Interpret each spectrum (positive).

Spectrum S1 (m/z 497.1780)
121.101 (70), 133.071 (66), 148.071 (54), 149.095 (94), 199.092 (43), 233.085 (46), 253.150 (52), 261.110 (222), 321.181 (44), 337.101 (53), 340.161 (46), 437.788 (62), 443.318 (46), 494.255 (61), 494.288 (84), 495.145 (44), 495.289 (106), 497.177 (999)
Best ion formula, uncertain: C25H30NaO9+. A better scan would help confirm this. It comes off at 4.8 min.

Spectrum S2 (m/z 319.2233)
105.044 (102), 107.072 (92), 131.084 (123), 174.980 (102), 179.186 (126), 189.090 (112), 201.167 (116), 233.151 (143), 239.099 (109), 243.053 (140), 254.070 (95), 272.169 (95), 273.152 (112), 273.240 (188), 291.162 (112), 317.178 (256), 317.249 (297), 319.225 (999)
No confident formula. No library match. It comes off at 4.9 min.

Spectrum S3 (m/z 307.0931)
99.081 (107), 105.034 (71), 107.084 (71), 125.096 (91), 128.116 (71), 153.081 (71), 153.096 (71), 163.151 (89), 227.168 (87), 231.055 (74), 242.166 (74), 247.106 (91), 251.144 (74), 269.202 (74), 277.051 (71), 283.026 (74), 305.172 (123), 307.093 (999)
Best ion formula, uncertain: C17H16NaO4+. A better scan would help confirm this. It comes off at 4.9 min.

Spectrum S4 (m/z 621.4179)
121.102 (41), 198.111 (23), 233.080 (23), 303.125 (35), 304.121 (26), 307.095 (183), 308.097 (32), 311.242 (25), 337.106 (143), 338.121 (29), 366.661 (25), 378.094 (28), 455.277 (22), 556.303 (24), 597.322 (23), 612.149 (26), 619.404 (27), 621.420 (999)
Ion formula C30H62NaO11+; adduct and structure open. Another ion of the same compound would help confirm this. It comes off at 4.9 min.

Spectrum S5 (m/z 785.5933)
147.116 (31), 149.132 (31), 161.132 (33), 221.154 (37), 261.185 (64, C17H25O2+), 321.261 (40), 325.251 (37), 339.271 (153), 340.272 (35), 357.280 (999, C24H37O2+), 358.281 (239), 371.262 (67), 375.290 (393, C24H39O3+), 376.294 (111), 389.269 (87, C24H37O4+), 390.267 (32)
Ion formula C48H81O8+; adduct and structure open. A better scan would help confirm this. (p = 0.97). It comes off at 4.9 min.

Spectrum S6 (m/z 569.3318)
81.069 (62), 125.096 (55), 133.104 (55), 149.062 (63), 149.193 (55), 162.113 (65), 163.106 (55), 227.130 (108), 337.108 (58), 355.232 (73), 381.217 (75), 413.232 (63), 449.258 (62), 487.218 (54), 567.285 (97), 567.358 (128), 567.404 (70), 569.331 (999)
Best ion formula, uncertain: C28H50NaO10+. Another ion of the same compound would help confirm this. It comes off at 4.9 min.

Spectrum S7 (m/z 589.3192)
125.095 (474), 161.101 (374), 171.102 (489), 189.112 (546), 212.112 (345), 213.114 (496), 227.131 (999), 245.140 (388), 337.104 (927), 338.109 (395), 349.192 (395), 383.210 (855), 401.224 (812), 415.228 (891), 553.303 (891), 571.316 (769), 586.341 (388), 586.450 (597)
By mass alone: 171.102 C9H15O3+. No confident formula. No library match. It comes off at 4.9 min.

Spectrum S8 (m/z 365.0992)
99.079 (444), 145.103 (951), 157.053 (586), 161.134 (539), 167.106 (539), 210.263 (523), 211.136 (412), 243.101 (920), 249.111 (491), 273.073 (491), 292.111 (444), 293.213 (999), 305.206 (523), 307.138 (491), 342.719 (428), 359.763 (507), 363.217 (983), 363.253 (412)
Best ion formula, uncertain: C19H18NaO6+. A better scan would help confirm this. It comes off at 5.0 min.

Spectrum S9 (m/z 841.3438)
167.085 (64, C13H11+), 196.125 (52, C15H16+•), 309.261 (55), 339.202 (52, C15H31O8+), 373.275 (54, C24H37O3+), 391.283 (75), 411.249 (77), 445.239 (52, C29H33O4+), 449.266 (51, C27H38NaO4+), 451.281 (52, C27H40NaO4+), 453.199 (59), 455.316 (102, C29H43O4+), 456.314 (72), 661.283 (59, C32H46NaO13+), 721.305 (58), 781.320 (204), 782.317 (66), 841.343 (999, precursor)
Best ion formula, uncertain: C38H58NaO19+. A better scan would help confirm this. (p = 0.76). It comes off at 5.0 min.

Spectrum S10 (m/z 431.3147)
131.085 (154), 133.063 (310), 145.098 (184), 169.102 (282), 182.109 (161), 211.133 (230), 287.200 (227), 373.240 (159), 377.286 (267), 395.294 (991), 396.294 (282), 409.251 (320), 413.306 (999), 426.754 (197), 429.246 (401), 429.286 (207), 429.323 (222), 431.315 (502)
Best ion formula, uncertain: C27H43O4+. It comes off at 5.0 min.

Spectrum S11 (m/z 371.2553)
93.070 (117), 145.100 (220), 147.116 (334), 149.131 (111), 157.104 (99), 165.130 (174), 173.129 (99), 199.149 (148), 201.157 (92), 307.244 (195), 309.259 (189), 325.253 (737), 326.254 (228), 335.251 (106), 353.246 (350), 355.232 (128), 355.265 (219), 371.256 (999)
Best ion formula, uncertain: C22H36NaO3+. It comes off at 5.0 min.

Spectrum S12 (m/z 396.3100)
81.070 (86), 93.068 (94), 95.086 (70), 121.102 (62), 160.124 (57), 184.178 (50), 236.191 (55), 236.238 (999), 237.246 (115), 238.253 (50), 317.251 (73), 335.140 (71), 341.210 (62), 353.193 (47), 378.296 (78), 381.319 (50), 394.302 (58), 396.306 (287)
Best ion formula, uncertain: C23H42NO4+. It comes off at 5.1 min.

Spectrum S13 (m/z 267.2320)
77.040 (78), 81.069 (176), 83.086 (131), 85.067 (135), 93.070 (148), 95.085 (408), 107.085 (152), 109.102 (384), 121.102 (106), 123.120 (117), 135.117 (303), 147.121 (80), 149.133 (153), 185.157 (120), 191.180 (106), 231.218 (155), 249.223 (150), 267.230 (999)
Losses from the precursor: H2O to 249.223. Formula candidates: C17H31O2+ (score 0.89, explains 43%). Assuming C17H31O2+: peaks explained: 191.180 C14H23+, 149.133 C11H17+, 135.117 C10H15+, 121.102 C9H13+, 109.102 C8H13+, 107.085 C8H11+, 95.085 C7H11+, 93.070 C7H9+, 83.086 C6H11+, 81.069 C6H9+. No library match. It comes off at 5.1 min.

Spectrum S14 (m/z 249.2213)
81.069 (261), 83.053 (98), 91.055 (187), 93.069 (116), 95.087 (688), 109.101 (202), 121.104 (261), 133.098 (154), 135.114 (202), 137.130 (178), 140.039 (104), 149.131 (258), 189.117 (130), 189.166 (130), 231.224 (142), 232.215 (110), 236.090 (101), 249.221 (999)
Best ion formula, uncertain: C17H29O+. It comes off at 5.1 min.

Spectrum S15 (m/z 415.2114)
118.850 (39), 119.086 (999, C9H11+), 120.090 (101), 125.095 (82, C8H13O+), 135.081 (213, C9H11O+), 149.062 (41), 173.133 (39), 249.160 (31), 273.227 (31), 281.156 (81), 397.274 (44), 413.190 (56), 413.266 (332), 415.216 (149, precursor)
C24H31O6+; most likely C24H30O6 as [M+H]+. No structure assigned. (p = 0.76). It comes off at 5.1 min.
Structure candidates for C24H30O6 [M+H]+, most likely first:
- 14% Austinoneol, C=C1C2(C)CC3=C(C)C4(C=CC(=O)OC4(C)C)CCC3(C)C1(C(=O)OC)C(=O)C2O
- 86% not listed

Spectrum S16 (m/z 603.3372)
125.096 (190, C8H13O+), 171.101 (215, C9H15O3+), 189.113 (299, C9H17O4+), 227.128 (883, C12H19O4+), 228.133 (160), 245.138 (105, C12H21O5+), 261.116 (113), 365.138 (208), 366.143 (71), 397.222 (679, C21H33O7+), 398.224 (152), 415.230 (999), 416.236 (164), 549.316 (76), 567.322 (385), 568.320 (98), 585.327 (425, C30H49O11+ (H2O lost)), 586.330 (181)
Ion formula C30H51O12+; adduct and structure open. A better scan would help confirm this. (p = 0.95). It comes off at 5.1 min.

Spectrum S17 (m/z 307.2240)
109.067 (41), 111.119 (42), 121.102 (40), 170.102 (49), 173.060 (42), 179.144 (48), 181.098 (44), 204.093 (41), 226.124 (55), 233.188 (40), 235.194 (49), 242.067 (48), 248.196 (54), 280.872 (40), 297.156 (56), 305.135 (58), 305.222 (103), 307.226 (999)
Ion formula C17H32NaO3+; adduct and structure open. Another ion of the same compound would help confirm this. It comes off at 5.1 min.

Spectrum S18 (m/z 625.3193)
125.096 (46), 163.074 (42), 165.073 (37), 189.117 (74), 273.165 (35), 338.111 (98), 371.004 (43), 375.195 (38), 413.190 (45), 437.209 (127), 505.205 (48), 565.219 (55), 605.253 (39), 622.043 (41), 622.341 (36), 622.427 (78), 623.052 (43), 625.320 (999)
Best ion formula, uncertain: C30H50NaO12+. A better scan would help confirm this. It comes off at 5.1 min.

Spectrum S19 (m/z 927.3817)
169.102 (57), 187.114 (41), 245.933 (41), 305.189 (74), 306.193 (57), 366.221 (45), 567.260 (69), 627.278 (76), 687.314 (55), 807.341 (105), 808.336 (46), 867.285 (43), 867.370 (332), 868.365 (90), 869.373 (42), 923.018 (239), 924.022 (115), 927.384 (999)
No confident formula. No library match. It comes off at 5.1 min.

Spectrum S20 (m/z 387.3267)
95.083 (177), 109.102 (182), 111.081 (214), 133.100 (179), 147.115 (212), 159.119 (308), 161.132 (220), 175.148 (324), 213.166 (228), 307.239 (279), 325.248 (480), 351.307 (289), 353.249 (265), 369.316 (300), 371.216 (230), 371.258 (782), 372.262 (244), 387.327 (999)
Best ion formula, uncertain: C26H43O2+. A better scan would help confirm this. It comes off at 5.1 min.

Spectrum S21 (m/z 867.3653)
168.094 (67, C13H12+•), 181.102 (101, C14H13+), 183.114 (90), 225.127 (71, C16H17O+), 287.102 (76), 305.191 (90, C22H25O+), 355.264 (67, C24H35O2+), 365.213 (84), 426.244 (67), 507.223 (73, C26H35O10+), 567.264 (92), 747.317 (122), 748.313 (117), 807.344 (330), 808.248 (76), 808.345 (75), 811.365 (82), 867.366 (999, precursor)
Best ion formula, uncertain: C40H60NaO19+. A better scan would help confirm this. (p = 0.71). It comes off at 5.1 min.

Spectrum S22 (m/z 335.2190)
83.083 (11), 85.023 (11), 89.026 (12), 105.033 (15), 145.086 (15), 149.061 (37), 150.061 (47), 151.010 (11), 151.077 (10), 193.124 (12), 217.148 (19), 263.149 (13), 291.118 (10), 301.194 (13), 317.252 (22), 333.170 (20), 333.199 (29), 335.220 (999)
Best ion formula, uncertain: C18H32NaO4+. A better scan would help confirm this. It comes off at 5.1 min.

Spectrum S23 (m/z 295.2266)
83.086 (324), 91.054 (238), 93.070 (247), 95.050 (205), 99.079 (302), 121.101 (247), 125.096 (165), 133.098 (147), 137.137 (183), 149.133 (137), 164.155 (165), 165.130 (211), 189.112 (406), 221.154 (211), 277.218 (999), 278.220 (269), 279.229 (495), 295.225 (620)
By mass alone: 125.096 C8H13O+, 121.101 C9H13+, 93.070 C7H9+. No confident formula. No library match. It comes off at 5.1 min.

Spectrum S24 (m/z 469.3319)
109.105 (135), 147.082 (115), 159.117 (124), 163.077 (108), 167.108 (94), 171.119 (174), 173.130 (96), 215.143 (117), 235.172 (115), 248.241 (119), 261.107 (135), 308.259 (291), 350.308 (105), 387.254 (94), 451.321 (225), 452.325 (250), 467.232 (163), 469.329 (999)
Best ion formula, uncertain: C30H45O4+. It comes off at 5.2 min.

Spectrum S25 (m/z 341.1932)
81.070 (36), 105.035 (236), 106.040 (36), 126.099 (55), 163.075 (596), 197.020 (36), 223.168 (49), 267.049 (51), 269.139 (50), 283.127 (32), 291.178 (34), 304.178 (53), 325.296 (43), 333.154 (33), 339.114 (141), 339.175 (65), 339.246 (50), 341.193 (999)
By mass alone: 81.070 C6H9+. No confident formula. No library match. It comes off at 5.2 min.

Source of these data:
Sample origin: Homo sapiens
Instrument: maXis
Run details: material: feces
Title: Danone fermentation study
